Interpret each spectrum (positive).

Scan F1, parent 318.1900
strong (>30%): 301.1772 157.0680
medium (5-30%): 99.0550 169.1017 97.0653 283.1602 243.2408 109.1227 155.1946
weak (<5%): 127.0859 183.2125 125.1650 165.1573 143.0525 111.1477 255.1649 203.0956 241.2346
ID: Composition C15H28NO6+; not identified further. A better scan would help confirm this. Some main peaks are unassigned, so the spectrum may be mixed. Eluted at 11.0 min.

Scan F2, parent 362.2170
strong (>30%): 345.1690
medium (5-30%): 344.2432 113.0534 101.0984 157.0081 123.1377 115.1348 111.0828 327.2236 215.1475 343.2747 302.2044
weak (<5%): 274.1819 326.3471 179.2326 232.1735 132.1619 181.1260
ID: Composition C17H32NO7+; not identified further. A better scan would help confirm this. Eluted at 10.9 min.

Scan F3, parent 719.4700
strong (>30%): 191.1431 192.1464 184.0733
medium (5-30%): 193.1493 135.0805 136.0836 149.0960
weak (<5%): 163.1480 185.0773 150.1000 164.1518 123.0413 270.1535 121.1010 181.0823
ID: Low-mass fragments fit 149.0960 C10H13O+, 135.0805 C9H11O+. No formula scored well. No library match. Eluted at 10.8 min.

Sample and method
Source: Homo sapiens
Acquired on: LTQ Velos ETD
Sample: clinical group: reference population, no known metabolic disease; material: blood plasma; method: LC-MS/MS lipidomics positive mode
Title: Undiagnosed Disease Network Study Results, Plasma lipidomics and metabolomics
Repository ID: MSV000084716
